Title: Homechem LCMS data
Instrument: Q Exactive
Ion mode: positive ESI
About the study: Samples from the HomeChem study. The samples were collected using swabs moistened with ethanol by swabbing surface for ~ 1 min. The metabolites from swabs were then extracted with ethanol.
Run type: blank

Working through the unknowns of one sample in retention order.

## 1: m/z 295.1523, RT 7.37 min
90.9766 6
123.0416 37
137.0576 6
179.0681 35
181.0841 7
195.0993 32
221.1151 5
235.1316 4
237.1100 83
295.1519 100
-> C14H24NaO5+; most likely C14H24O5 as [M+Na]+. No structure assigned. (p = 0.82).
Candidates for C14H24O5 [M+Na]+, with the chance of each: CC(CC1COC(C)(C)O1)C1OC(C)(C)OC1C=O 0.10; CC=CC1OC(C)(C)OC1C(O)C1COC(C)(C)O1 0.05; none of these 0.85
Fragment ions: 295.1519: C14H24NaO5+ precursor; 237.1100: C11H18NaO4+ (loss of C3H6O); 235.1316: C12H20NaO3+ (loss of C2H4O2); 221.1151: C11H18NaO3+ (loss of C3H6O2); 195.0993: C9H16NaO3+ (loss of C5H8O2); 181.0841: C8H14NaO3+ (loss of C6H10O2); 179.0681: C8H12NaO3+ (loss of C6H12O2); 137.0576: C6H10NaO2+ (loss of C8H14O3); 123.0416: C5H8NaO2+ (loss of C9H16O3)

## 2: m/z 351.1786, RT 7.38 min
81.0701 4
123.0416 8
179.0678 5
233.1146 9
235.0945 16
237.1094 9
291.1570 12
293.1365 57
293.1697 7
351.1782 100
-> C17H28NaO6+; most likely C17H28O6 as [M+Na]+. No structure assigned. (p = 0.83).
Fragment ions: 351.1782: C17H28NaO6+ precursor; 291.1570: C15H24NaO4+ (loss of C2H4O2); 237.1094: C11H18NaO4+ (loss of C6H10O2); 235.0945: C11H16NaO4+ (loss of C6H12O2); 233.1146: C12H18NaO3+ (loss of C5H10O3); 179.0678: C8H12NaO3+ (loss of C9H16O3); 123.0416: C5H8NaO2+; 81.0701: C6H9+

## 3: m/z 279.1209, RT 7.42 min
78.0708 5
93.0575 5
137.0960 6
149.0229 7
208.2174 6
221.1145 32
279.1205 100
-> Tentative composition C13H20NaO5+. This scan alone may not settle the call. (p = 0.67).
Candidates for C13H20O5 [M+Na]+, with the chance of each: Tricladic acid A, C=C(C(=O)O)C(=CCCCCCC(C)O)C(=O)O 0.08; Tricladic acid C, C=C(C(=O)O)C(=CCCCCCCCO)C(=O)O 0.03; none of these 0.89
Fragment ions: 279.1205: C13H20NaO5+ precursor; 221.1145: C11H18NaO3+ (loss of C2H2O2); 149.0229: C8H5O3+ (loss of C5H15NaO2); 137.0960: C9H13O+ (loss of C4H7NaO4)

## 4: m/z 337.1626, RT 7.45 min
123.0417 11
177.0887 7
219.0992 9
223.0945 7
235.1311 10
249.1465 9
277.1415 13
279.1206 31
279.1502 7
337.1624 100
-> C16H26NaO6+; most likely C16H26O6 as [M+Na]+. No structure assigned. (p = 0.81).
Fragment ions: 337.1624: C16H26NaO6+ precursor; 279.1206: C13H20NaO5+ (loss of C3H6O); 277.1415: C14H22NaO4+ (loss of C2H4O2); 249.1465: C13H22NaO3+ (loss of C3H4O3); 235.1311: C12H20NaO3+ (loss of C4H6O3); 223.0945: C10H16NaO4+ (loss of C6H10O2); 219.0992: C11H16NaO3+ (loss of C5H10O3); 177.0887: C9H14NaO2+ (loss of C7H12O4); 123.0417: C5H8NaO2+

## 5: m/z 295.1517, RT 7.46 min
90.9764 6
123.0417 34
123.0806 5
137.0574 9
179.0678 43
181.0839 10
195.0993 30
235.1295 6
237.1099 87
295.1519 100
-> C14H24NaO5+; most likely C14H24O5 as [M+Na]+. No structure assigned. (p = 0.81).
Candidates for C14H24O5 [M+Na]+, with the chance of each: CC(CC1COC(C)(C)O1)C1OC(C)(C)OC1C=O 0.10; CC=CC1OC(C)(C)OC1C(O)C1COC(C)(C)O1 0.05; none of these 0.85
Fragment ions: 295.1519: C14H24NaO5+ precursor; 237.1099: C11H18NaO4+ (loss of C3H6O); 235.1295: C12H20NaO3+ (loss of C2H4O2); 195.0993: C9H16NaO3+ (loss of C5H8O2); 181.0839: C8H14NaO3+ (loss of C6H10O2); 179.0678: C8H12NaO3+ (loss of C6H12O2); 137.0574: C6H10NaO2+ (loss of C8H14O3); 123.0806: C8H11O+ (loss of C6H13NaO4); 123.0417: C5H8NaO2+ (loss of C9H16O3)

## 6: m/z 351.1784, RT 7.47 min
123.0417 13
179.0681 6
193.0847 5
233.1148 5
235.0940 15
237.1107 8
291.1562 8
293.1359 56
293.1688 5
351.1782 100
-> C17H28NaO6+; most likely C17H28O6 as [M+Na]+. No structure assigned. (p = 0.85).
Fragment ions: 351.1782: C17H28NaO6+ precursor; 293.1359: C14H22NaO5+ (loss of C3H6O); 291.1562: C15H24NaO4+ (loss of C2H4O2); 235.0940: C11H16NaO4+ (loss of C6H12O2); 233.1148: C12H18NaO3+ (loss of C5H10O3); 179.0681: C8H12NaO3+ (loss of C9H16O3); 123.0417: C5H8NaO2+

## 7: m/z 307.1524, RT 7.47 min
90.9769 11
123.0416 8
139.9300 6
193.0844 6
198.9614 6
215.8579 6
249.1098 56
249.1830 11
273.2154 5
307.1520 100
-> Composition C15H24NaO5+; not identified further. This scan alone may not settle the call. (p = 0.90).
Fragment ions: 307.1520: C15H24NaO5+ precursor; 249.1098: C12H18NaO4+ (loss of C3H6O); 193.0844: C9H14NaO3+ (loss of C6H10O2); 123.0416: C5H8NaO2+ (loss of C10H16O3)

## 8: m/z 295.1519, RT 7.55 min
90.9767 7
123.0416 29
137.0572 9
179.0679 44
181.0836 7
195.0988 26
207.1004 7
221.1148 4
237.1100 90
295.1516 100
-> C14H24NaO5+; most likely C14H24O5 as [M+Na]+. No structure assigned. (p = 0.82).
Candidates for C14H24O5 [M+Na]+, with the chance of each: CC(CC1COC(C)(C)O1)C1OC(C)(C)OC1C=O 0.10; CC=CC1OC(C)(C)OC1C(O)C1COC(C)(C)O1 0.05; none of these 0.85
Fragment ions: 295.1516: C14H24NaO5+ precursor; 237.1100: C11H18NaO4+ (loss of C3H6O); 221.1148: C11H18NaO3+ (loss of C3H6O2); 195.0988: C9H16NaO3+ (loss of C5H8O2); 181.0836: C8H14NaO3+ (loss of C6H10O2); 179.0679: C8H12NaO3+ (loss of C6H12O2); 137.0572: C6H10NaO2+ (loss of C8H14O3); 123.0416: C5H8NaO2+ (loss of C9H16O3)

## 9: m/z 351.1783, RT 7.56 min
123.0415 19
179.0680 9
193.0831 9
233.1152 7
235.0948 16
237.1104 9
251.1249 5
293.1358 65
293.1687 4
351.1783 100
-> C17H28NaO6+; most likely C17H28O6 as [M+Na]+. No structure assigned. (p = 0.85).
Fragment ions: 351.1783: C17H28NaO6+ precursor; 293.1358: C14H22NaO5+ (loss of C3H6O); 251.1249: C12H20NaO4+ (loss of C5H8O2); 237.1104: C11H18NaO4+ (loss of C6H10O2); 235.0948: C11H16NaO4+ (loss of C6H12O2); 233.1152: C12H18NaO3+ (loss of C5H10O3); 193.0831: C9H14NaO3+ (loss of C8H14O3); 179.0680: C8H12NaO3+ (loss of C9H16O3); 123.0415: C5H8NaO2+

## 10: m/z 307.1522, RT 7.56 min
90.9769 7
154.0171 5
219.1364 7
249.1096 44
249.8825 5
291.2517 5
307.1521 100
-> C15H24NaO5+; most likely C15H24O5 as [M+Na]+. No structure assigned. This scan alone may not settle the call. (p = 0.87).
Fragment ions: 307.1521: C15H24NaO5+ precursor; 249.1096: C12H18NaO4+ (loss of C3H6O); 219.1364: C12H20NaO2+ (loss of C3H4O3)

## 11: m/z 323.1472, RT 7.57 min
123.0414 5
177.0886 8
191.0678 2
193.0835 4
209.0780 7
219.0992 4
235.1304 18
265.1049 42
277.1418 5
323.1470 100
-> C15H24NaO6+; most likely C15H24O6 as [M+Na]+. No structure assigned. (p = 0.87).
Fragment ions: 323.1470: C15H24NaO6+ precursor; 277.1418: C14H22NaO4+ (loss of CH2O2); 265.1049: C12H18NaO5+ (loss of C3H6O); 235.1304: C12H20NaO3+ (loss of C3H4O3); 219.0992: C11H16NaO3+ (loss of C4H8O3); 209.0780: C9H14NaO4+ (loss of C6H10O2); 193.0835: C9H14NaO3+ (loss of C6H10O3); 191.0678: C9H12NaO3+ (loss of C6H12O3); 177.0886: C9H14NaO2+ (loss of C6H10O4); 123.0414: C5H8NaO2+

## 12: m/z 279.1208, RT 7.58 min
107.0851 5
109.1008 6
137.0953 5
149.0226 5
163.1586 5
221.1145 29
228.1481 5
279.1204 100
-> Tentative composition C13H20NaO5+. (p = 0.70).
Candidates for C13H20O5 [M+Na]+, with the chance of each: Tricladic acid A, C=C(C(=O)O)C(=CCCCCCC(C)O)C(=O)O 0.12; Tricladic acid C, C=C(C(=O)O)C(=CCCCCCCCO)C(=O)O 0.05; Tricladic acid B, C=C(C(=O)O)C(=CCCCCC(O)CC)C(=O)O 0.04; none of these 0.79
Fragment ions: 279.1204: C13H20NaO5+ precursor; 221.1145: C11H18NaO3+ (loss of C2H2O2); 149.0226: C8H5O3+ (loss of C5H15NaO2); 137.0953: C9H13O+ (loss of C4H7NaO4); 109.1008: C8H13+ (loss of C5H7NaO5); 107.0851: C8H11+ (loss of C5H9NaO5)

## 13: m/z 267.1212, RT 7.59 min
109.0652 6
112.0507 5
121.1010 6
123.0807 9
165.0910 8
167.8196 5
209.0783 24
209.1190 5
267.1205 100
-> Tentative composition C12H20NaO5+. Another ion of the same compound would help confirm this. (p = 0.71).
Fragment ions: 267.1205: C12H20NaO5+ precursor; 209.0783: C9H14NaO4+ (loss of C3H6O); 165.0910: C10H13O2+ (loss of C2H7NaO3); 123.0807: C8H11O+ (loss of C4H9NaO4); 121.1010: C9H13+ (loss of C3H7NaO5); 109.0652: C7H9O+ (loss of C5H11NaO4)

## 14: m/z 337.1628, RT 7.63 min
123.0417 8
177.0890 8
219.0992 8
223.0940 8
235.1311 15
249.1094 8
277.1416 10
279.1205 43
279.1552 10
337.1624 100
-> C16H26NaO6+; most likely C16H26O6 as [M+Na]+. No structure assigned. (p = 0.83).
Fragment ions: 337.1624: C16H26NaO6+ precursor; 279.1552: C14H24NaO4+ (loss of C2H2O2); 279.1205: C13H20NaO5+ (loss of C3H6O); 277.1416: C14H22NaO4+ (loss of C2H4O2); 249.1094: C12H18NaO4+ (loss of C4H8O2); 235.1311: C12H20NaO3+ (loss of C4H6O3); 223.0940: C10H16NaO4+ (loss of C6H10O2); 219.0992: C11H16NaO3+ (loss of C5H10O3); 177.0890: C9H14NaO2+ (loss of C7H12O4); 123.0417: C5H8NaO2+

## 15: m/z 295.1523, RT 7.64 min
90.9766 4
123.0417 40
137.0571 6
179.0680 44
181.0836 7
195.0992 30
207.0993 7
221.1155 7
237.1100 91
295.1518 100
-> C14H24NaO5+; most likely C14H24O5 as [M+Na]+. No structure assigned. (p = 0.82).
Candidates for C14H24O5 [M+Na]+, with the chance of each: CC(CC1COC(C)(C)O1)C1OC(C)(C)OC1C=O 0.10; CC=CC1OC(C)(C)OC1C(O)C1COC(C)(C)O1 0.05; none of these 0.85
Fragment ions: 295.1518: C14H24NaO5+ precursor; 237.1100: C11H18NaO4+ (loss of C3H6O); 221.1155: C11H18NaO3+ (loss of C3H6O2); 207.0993: C10H16NaO3+ (loss of C4H8O2); 195.0992: C9H16NaO3+ (loss of C5H8O2); 181.0836: C8H14NaO3+ (loss of C6H10O2); 179.0680: C8H12NaO3+ (loss of C6H12O2); 137.0571: C6H10NaO2+ (loss of C8H14O3); 123.0417: C5H8NaO2+ (loss of C9H16O3)
